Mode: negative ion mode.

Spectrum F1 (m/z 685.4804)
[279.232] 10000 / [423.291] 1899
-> [M-H]- of C38H71O8P; probably CCCCCC=CCC=CCCCCCCCC(=O)OC(COC(=O)CCCCCCCCCCCCCCC)COP(=O)(O)OC or a near isomer. Likely class: Glycerophospholipids. Observed at 98.8 min. Energy setting: 35.
Structure candidates for C38H71O8P [M-H]-, most likely first: CCCCCC=CCC=CCCCCCCCC(=O)OC(COC(=O)CCCCCCCCCCCCCCC)COP(=O)(O)OC 9%; other 91%

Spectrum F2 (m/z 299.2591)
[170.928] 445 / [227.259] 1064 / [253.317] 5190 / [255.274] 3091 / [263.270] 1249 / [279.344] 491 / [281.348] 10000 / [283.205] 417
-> Best ion formula, uncertain: C18H35O3-. Some main peaks are unassigned, so the spectrum may be mixed. Observed at 98.8 min. Energy setting: 35.

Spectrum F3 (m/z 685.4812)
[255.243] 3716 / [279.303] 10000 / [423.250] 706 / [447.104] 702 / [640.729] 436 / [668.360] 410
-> Best ion formula, uncertain: C38H70O8P-. A better scan would help confirm this. Observed at 98.9 min. Energy setting: 35.

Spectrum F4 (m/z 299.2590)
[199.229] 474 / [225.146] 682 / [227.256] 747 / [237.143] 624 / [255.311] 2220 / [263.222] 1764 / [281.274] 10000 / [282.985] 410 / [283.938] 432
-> Best ion formula, uncertain: C18H35O3-. Some main peaks are unassigned, so the spectrum may be mixed. Observed at 98.9 min. Energy setting: 35.

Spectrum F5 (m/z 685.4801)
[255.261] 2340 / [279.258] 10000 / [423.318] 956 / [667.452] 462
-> Best ion formula, uncertain: C38H70O8P-. A better scan would help confirm this. Some main peaks are unassigned, so the spectrum may be mixed. Observed at 98.9 min. Energy setting: 35.

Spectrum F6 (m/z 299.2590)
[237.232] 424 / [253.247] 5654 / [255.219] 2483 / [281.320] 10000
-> The ion is C18H35O3-. Some main peaks are unassigned, so the spectrum may be mixed. Observed at 98.9 min. Energy setting: 35.

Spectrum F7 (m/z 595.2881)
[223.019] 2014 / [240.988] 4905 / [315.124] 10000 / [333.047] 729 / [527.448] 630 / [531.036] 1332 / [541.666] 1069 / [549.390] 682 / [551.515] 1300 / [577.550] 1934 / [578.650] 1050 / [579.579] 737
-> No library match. Ranked ion formulas (unconfirmed): C29H43N2O11- (41% of fragment height). Observed at 98.9 min. Energy setting: 35.

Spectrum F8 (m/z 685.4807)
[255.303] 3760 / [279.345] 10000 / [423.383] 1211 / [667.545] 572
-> Best ion formula, uncertain: C38H70O8P-. A better scan would help confirm this. Some main peaks are unassigned, so the spectrum may be mixed. Observed at 98.9 min. Energy setting: 35.

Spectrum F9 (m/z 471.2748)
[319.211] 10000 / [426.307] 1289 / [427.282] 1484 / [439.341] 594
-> Best ion formula, uncertain: C28H39O6-. Observed at 99.0 min. Energy setting: 35.

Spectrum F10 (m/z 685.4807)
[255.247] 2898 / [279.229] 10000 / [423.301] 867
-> Best ion formula, uncertain: C38H70O8P-. Some main peaks are unassigned, so the spectrum may be mixed. Observed at 99.0 min. Energy setting: 35.

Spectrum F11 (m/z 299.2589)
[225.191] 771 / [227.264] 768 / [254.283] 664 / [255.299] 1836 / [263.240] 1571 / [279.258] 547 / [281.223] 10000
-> Best ion formula, uncertain: C18H35O3-. Some main peaks are unassigned, so the spectrum may be mixed. Observed at 99.0 min. Energy setting: 35.

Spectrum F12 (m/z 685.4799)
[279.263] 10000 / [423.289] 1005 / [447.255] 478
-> Best ion formula, uncertain: C38H70O8P-. A better scan would help confirm this. Some main peaks are unassigned, so the spectrum may be mixed. Observed at 99.0 min. Energy setting: 35.

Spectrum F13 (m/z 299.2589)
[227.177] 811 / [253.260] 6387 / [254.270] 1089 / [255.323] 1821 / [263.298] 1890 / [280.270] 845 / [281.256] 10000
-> Best ion formula, uncertain: C18H35O3-. Some main peaks are unassigned, so the spectrum may be mixed. Observed at 99.1 min. Energy setting: 35.

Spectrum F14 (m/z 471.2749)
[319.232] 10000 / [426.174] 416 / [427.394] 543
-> Best ion formula, uncertain: C28H39O6-. Some main peaks are unassigned, so the spectrum may be mixed. Observed at 99.1 min. Energy setting: 35.

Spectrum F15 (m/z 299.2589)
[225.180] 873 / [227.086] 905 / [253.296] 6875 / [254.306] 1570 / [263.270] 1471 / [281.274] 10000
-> Best ion formula, uncertain: C18H35O3-. Some main peaks are unassigned, so the spectrum may be mixed. Observed at 99.1 min. Energy setting: 35.

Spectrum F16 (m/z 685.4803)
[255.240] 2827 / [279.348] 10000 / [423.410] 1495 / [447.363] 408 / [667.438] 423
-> The ion is C38H70O8P-. A better scan would help confirm this. Some main peaks are unassigned, so the spectrum may be mixed. Observed at 99.1 min. Energy setting: 35.

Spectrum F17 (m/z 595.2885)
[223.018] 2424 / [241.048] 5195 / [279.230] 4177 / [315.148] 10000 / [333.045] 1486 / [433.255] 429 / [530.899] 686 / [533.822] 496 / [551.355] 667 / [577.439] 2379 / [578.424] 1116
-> Best ion formula, uncertain: C27H48O12P-. Observed at 99.1 min. Energy setting: 35.

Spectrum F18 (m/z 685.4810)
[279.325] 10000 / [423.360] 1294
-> The ion is C38H70O8P-. A better scan would help confirm this. Some main peaks are unassigned, so the spectrum may be mixed. Observed at 99.2 min. Energy setting: 35.

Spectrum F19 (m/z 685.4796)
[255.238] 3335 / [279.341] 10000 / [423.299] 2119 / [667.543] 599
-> The ion is C38H70O8P-. A better scan would help confirm this. Some main peaks are unassigned, so the spectrum may be mixed. Observed at 99.2 min. Energy setting: 35.

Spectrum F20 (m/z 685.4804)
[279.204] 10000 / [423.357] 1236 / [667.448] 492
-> The ion is C38H70O8P-. A better scan would help confirm this. Some main peaks are unassigned, so the spectrum may be mixed. Observed at 99.2 min. Energy setting: 35.

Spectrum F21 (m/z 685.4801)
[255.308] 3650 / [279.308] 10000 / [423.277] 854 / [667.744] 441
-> The ion is C38H70O8P-. A better scan would help confirm this. Observed at 99.3 min. Energy setting: 35.

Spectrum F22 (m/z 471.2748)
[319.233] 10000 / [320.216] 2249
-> Best ion formula, uncertain: C28H39O6-. Some main peaks are unassigned, so the spectrum may be mixed. Observed at 99.3 min. Energy setting: 35.

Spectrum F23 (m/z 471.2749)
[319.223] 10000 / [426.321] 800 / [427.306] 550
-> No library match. Ranked ion formulas (unconfirmed): C22H40N4O5P- (48% of fragment height). Observed at 99.3 min. Energy setting: 35.

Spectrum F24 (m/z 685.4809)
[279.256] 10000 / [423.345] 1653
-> The ion is C38H70O8P-. A better scan would help confirm this. Some main peaks are unassigned, so the spectrum may be mixed. Observed at 99.3 min. Energy setting: 35.

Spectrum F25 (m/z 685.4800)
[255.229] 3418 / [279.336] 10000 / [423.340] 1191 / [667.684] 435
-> The ion is C38H70O8P-. A better scan would help confirm this. Some main peaks are unassigned, so the spectrum may be mixed. Observed at 99.4 min. Energy setting: 35.

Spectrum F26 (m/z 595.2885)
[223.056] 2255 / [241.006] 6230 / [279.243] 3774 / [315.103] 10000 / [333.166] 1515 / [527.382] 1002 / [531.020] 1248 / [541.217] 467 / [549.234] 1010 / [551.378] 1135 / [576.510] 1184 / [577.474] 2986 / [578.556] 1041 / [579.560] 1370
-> Best ion formula, uncertain: C27H48O12P-. Observed at 99.4 min. Energy setting: 35.

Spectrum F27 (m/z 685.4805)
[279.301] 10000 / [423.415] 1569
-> The ion is C38H70O8P-. A better scan would help confirm this. Some main peaks are unassigned, so the spectrum may be mixed. Observed at 99.4 min. Energy setting: 35.

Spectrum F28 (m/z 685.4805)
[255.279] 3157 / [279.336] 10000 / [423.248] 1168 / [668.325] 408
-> The ion is C38H70O8P-. A better scan would help confirm this. Some main peaks are unassigned, so the spectrum may be mixed. Observed at 99.4 min. Energy setting: 35.

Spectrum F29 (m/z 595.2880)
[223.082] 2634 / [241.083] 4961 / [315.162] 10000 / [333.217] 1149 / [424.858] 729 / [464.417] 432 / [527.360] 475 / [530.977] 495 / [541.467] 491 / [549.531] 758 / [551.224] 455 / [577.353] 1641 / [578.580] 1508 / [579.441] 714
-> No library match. Ranked ion formulas (unconfirmed): C29H43N2O11- (52% of fragment height). Observed at 99.5 min. Energy setting: 35.

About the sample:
Listed for the study as a whole: Petroselinum crispum, blank sample
MS platform: LTQ-FT (Thermo Fisher Scientific)
Sample: cultivar: Paramount; tissue: root; organism: Petroselinum crispum; treatment: cultivation shelf grown
Dataset: LC-MS analysis of parsley
